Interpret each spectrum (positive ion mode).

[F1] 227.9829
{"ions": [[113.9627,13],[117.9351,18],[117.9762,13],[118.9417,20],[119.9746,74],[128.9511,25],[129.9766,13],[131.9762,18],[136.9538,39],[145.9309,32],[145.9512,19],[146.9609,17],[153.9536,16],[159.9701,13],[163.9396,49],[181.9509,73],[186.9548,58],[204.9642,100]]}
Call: Likely inorganic or metal-containing ion. (p = 0.80). Observed at 10.6 min.

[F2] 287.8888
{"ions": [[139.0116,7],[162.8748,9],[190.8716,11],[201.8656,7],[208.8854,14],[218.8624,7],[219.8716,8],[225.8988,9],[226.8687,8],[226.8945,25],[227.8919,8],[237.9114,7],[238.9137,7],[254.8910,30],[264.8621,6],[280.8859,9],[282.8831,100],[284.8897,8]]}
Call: Likely inorganic or metal-containing ion. (p = 0.65). Observed at 10.6 min.

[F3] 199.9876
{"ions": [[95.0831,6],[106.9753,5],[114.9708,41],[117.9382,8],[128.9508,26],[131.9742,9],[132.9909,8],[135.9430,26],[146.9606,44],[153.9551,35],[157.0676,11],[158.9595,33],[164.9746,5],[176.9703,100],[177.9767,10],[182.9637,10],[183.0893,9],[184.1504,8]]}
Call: Likely inorganic or metal-containing ion. (p = 0.80). Observed at 10.6 min.

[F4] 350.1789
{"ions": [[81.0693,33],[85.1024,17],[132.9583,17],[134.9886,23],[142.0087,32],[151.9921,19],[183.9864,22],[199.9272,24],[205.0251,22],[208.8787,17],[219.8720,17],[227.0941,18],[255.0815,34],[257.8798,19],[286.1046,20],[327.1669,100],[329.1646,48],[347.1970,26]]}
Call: Fragments with one fitting formula: 81.0693 C6H9+. Observed at 10.6 min.

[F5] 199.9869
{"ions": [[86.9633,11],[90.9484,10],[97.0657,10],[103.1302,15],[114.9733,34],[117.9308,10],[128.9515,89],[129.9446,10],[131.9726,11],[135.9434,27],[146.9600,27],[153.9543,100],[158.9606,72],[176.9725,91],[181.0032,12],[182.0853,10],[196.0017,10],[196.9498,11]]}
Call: Likely inorganic or metal-containing ion. (p = 0.80). Observed at 10.6 min.

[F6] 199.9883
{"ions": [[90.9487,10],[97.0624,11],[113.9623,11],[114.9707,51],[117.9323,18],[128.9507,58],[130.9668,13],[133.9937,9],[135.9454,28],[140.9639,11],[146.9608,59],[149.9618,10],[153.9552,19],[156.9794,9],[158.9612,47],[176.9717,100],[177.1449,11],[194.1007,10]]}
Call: Likely inorganic or metal-containing ion. (p = 0.80). Observed at 10.7 min.

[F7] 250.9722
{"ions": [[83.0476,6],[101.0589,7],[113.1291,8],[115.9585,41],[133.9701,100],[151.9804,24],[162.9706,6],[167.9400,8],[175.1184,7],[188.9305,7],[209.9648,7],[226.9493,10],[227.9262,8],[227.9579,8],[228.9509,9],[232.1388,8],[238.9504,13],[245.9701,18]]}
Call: Likely inorganic or metal-containing ion. (p = 0.65). Observed at 10.7 min.

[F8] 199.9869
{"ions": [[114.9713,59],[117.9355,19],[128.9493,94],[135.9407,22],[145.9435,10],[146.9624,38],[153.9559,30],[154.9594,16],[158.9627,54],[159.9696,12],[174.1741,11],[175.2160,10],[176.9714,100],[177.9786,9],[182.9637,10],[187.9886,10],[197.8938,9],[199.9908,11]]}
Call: Likely inorganic or metal-containing ion. (p = 0.80). Observed at 10.7 min.

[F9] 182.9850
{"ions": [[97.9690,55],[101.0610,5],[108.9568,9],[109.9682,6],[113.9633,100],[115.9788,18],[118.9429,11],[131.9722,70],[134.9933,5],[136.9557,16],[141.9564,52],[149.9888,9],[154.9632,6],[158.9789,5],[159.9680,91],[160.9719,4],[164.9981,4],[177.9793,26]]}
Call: Likely inorganic or metal-containing ion. (p = 0.80). Observed at 10.7 min.

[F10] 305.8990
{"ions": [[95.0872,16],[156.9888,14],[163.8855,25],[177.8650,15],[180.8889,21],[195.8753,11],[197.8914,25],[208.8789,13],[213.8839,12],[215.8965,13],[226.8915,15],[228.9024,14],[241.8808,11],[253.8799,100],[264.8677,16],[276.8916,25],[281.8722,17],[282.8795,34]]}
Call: Likely inorganic or metal-containing ion. (p = 0.65). Observed at 10.7 min.

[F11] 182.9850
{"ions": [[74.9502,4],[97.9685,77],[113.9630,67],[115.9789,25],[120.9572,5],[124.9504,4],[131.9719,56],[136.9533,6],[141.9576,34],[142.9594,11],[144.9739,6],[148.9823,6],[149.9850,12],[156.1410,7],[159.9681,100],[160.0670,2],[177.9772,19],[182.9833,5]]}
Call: Likely inorganic or metal-containing ion. (p = 0.80). Observed at 10.7 min.

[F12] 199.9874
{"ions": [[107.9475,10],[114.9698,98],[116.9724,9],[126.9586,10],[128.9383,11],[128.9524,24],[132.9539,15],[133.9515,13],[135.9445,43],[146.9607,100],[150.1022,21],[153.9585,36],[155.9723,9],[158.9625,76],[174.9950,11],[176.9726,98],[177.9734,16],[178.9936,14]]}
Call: Likely inorganic or metal-containing ion. (p = 0.80). Observed at 10.7 min.

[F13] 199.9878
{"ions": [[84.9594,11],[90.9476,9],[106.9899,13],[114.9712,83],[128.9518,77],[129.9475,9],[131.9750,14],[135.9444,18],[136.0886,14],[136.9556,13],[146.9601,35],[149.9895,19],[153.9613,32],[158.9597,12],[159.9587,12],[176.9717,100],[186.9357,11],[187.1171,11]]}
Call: Likely inorganic or metal-containing ion. (p = 0.80). Observed at 10.8 min.

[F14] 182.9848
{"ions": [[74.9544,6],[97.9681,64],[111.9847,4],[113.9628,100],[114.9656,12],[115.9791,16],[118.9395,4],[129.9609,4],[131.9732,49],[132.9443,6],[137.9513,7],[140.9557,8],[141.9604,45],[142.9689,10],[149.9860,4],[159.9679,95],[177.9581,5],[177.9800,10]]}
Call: Likely inorganic or metal-containing ion. (p = 0.80). Observed at 10.8 min.

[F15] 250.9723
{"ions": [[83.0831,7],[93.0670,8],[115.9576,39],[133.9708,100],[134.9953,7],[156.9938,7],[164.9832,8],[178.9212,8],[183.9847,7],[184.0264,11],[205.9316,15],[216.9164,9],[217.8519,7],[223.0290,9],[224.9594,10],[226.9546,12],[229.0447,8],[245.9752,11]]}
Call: Likely inorganic or metal-containing ion. (p = 0.65). Observed at 10.8 min.

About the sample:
Organism or sample type: Homo sapiens
Instrument: maXis
Material: feces (swab extract)
Method: RP C18 LC-MS/MS positive, maXis qTOF
Extract: 90% ethanol
Study: AMG 500 antibiotics 09222016
